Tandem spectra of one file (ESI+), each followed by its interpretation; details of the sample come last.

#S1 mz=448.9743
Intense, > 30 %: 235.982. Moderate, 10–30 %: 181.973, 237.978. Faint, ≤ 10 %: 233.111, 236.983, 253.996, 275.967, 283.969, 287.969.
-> Reads as inorganic or metal-containing ion. tR 270 s.

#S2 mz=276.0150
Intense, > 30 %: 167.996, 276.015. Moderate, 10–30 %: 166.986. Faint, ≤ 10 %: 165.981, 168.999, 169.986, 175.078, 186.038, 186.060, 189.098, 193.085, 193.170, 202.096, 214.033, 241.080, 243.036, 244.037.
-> Best ion formula, uncertain: C13H10NO2S2+. This scan alone may not settle the call. tR 299 s.

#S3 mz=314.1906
Intense, > 30 %: 232.112 [C17H14N+ (loss of C6H10)]. Moderate, 10–30 %: 233.116.
-> Best ion formula, uncertain: C23H24N+. tR 312 s.

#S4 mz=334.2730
Intense, > 30 %: 219.162 [C14H21NO+•], 220.169 [C14H22NO+ (loss of C7H14O)], 252.195 [C15H26NO2+ (loss of C6H10)]. Moderate, 10–30 %: 196.132 [C11H18NO2+ (loss of C10H18)], 204.141, 253.199, 302.244, 334.275 [precursor]. Faint, ≤ 10 %: 195.029, 205.142, 243.216, 250.180 [C15H24NO2+ (loss of C6H12)], 251.188, 269.192, 271.215, 303.261.
-> Ion C21H36NO2+, likely [M+H]+ of C21H35NO2; structure open. tR 344 s.

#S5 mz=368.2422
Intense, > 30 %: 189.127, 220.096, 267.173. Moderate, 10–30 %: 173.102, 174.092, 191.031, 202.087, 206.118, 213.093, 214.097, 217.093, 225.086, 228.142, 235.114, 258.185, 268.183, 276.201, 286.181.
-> Best ion formula, uncertain: C20H34NO5+. Much of the strong signal is not assigned to this ion. tR 353 s.

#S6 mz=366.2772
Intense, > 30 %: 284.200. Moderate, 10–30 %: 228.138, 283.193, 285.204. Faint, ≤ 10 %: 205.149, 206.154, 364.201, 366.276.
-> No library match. Candidate ion formulas, none certain: C25H36NO+ 0.24. tR 372 s.

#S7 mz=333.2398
Intense, > 30 %: 255.209. Moderate, 10–30 %: 199.147, 209.113, 256.209, 301.216, 331.206. Faint, ≤ 10 %: 191.033, 200.151, 213.160, 214.177, 217.120 [C12H18NaO2+ (loss of C7H16O)], 223.133, 227.143, 245.145, 257.221, 259.165, 287.238, 323.158.
-> Best ion formula, uncertain: C19H34NaO3+. tR 407 s.

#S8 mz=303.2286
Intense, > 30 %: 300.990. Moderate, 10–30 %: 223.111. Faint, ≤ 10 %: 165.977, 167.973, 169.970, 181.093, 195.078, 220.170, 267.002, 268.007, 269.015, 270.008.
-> Best ion formula, uncertain: C18H32NaO2+. Another ion of the same compound would help confirm this. Much of the strong signal is not assigned to this ion. tR 418 s.

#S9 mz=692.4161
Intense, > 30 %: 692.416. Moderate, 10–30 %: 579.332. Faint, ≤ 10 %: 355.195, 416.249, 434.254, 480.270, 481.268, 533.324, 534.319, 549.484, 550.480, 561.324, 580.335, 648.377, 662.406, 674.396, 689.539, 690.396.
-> Best ion formula, uncertain: C33H59N5NaO9+. This scan alone may not settle the call. tR 421 s.

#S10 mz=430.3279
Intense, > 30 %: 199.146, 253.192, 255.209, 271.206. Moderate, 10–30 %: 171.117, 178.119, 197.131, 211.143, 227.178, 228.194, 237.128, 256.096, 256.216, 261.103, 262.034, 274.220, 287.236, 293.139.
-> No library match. No confident formula. tR 447 s.

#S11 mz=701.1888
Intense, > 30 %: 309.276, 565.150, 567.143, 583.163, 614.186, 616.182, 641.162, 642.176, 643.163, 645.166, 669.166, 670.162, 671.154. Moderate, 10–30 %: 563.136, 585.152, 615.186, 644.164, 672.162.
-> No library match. No confident formula. tR 456 s.

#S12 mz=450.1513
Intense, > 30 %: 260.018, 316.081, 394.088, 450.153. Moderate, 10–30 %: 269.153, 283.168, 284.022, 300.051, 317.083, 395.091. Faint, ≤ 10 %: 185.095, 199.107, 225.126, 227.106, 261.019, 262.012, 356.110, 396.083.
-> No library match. Candidate ion formulas, none certain: C21H28N3O4S2+ 0.41. Mass differences fit C4H8 to 394.088. tR 457 s.

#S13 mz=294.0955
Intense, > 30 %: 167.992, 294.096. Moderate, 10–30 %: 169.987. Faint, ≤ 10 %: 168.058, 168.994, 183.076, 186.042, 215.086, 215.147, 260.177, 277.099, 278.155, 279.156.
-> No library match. Candidate ion formulas, none certain: C14H16NO6+ 0.20. tR 459 s.

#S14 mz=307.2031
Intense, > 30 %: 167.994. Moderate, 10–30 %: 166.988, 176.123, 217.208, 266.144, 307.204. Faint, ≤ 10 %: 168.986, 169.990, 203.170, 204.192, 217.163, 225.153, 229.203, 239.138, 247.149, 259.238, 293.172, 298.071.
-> Best ion formula, uncertain: C20H28NaO+. Another ion of the same compound would help confirm this. Much of the strong signal is not assigned to this ion. tR 473 s.

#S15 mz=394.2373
Intense, > 30 %: 282.149 [C18H20NO2+ (loss of C7H12O)], 364.227 [C24H30NO2+ (loss of CH2O)]. Moderate, 10–30 %: 226.088, 283.154, 365.229. Faint, ≤ 10 %: 205.084, 254.155 [C17H20NO+ (loss of C8H12O2)].
-> Ion C25H32NO3+, likely [M+H]+ of C25H31NO3; structure open. tR 476 s.

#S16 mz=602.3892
Intense, > 30 %: 211.132 [C12H19O3+], 413.217 [C21H33O8+ (loss of C10H23NO2)], 585.362 [C31H53O10+ (loss of NH3)], 586.367. Moderate, 10–30 %: 239.144 [C17H19O+], 240.147, 339.179 [C18H27O6+], 364.083, 414.212 [C20H32NO8+ (loss of C11H24O2)], 431.227 [C21H35O9+ (loss of C10H21NO)]. Faint, ≤ 10 %: 185.077, 185.136, 203.092 [C9H15O5+], 229.143 [C12H21O4+], 329.321 [C24H41+], 587.369, 588.380, 599.246.
-> Best ion formula, uncertain: C31H56NO10+. tR 498 s.

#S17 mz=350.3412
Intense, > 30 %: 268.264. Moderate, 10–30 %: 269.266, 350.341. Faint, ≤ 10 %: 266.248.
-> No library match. Candidate ion formulas, none certain: C23H44NO+ 0.41. tR 553 s.

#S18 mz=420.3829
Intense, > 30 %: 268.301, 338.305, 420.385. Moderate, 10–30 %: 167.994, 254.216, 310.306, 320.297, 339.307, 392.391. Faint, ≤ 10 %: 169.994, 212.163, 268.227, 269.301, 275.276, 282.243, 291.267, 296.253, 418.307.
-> Best ion formula, uncertain: C27H50NO2+. tR 580 s.

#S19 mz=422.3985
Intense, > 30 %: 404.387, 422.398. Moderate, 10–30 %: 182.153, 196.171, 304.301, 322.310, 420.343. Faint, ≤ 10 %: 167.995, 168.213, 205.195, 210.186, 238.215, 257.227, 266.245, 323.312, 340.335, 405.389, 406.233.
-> Best ion formula, uncertain: C27H52NO2+. tR 589 s.

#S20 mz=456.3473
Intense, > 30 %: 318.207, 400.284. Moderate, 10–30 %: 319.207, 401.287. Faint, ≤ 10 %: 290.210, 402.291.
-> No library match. Candidate ion formulas, none certain: C29H46NO3+ 0.60. Top candidate: [M+H]+ of C29H45NO3. If C29H46NO3+: main product ions: 400.284 C25H38NO3+, 318.207 C19H28NO3+, 290.210 C18H28NO2+. Mass differences fit C4H8 to 400.284. tR 600 s.

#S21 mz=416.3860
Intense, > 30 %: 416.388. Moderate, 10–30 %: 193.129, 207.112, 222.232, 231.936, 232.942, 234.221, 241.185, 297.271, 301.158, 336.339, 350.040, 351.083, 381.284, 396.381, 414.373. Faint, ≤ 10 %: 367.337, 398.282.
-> The ion is C26H51NNaO+. Another ion of the same compound would help confirm this. tR 616 s.

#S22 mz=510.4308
Intense, > 30 %: 186.091 [C12H12NO+], 492.417 [C34H54NO+ (loss of H2O)]. Moderate, 10–30 %: 168.000, 242.152, 268.170 [C18H22NO+], 394.402, 395.408, 410.338, 411.343, 493.426 [C34H55NO+•], 494.427, 507.397, 508.488. Faint, ≤ 10 %: 243.157, 269.174, 282.304, 409.213, 508.336.
-> Best ion formula, uncertain: C34H56NO2+. tR 616 s.

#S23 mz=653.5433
Intense, > 30 %: 264.124 [C14H18NO4+], 401.226, 527.363. Moderate, 10–30 %: 192.138 [C12H18NO+], 275.084, 282.133 [C14H20NO5+], 351.302 [C21H39N2O2+], 369.309, 528.367. Faint, ≤ 10 %: 190.124, 218.116, 236.129 [C13H18NO3+], 262.109, 265.125, 352.284 [C21H38NO3+], 387.317, 402.229, 651.562.
-> Best ion formula, uncertain: C38H73N2O6+. Another ion of the same compound would help confirm this. tR 632 s.

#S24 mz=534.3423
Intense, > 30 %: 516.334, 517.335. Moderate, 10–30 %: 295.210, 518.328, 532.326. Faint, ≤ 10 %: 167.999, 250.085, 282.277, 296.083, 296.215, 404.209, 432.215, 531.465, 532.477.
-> Best ion formula, uncertain: C30H48NO7+. tR 634 s.

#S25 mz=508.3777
Intense, > 30 %: 182.191 [C12H24N+], 295.169 [C20H23O2+]. Moderate, 10–30 %: 254.248 [C16H32NO+], 296.173. Faint, ≤ 10 %: 183.192, 282.277, 365.249, 476.351 [C32H46NO2+ (loss of CH4O)].
-> Best ion formula, uncertain: C33H50NO3+. Another ion of the same compound would help confirm this. tR 636 s.

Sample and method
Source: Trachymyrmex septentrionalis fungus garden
Instrument: maXis
Sample: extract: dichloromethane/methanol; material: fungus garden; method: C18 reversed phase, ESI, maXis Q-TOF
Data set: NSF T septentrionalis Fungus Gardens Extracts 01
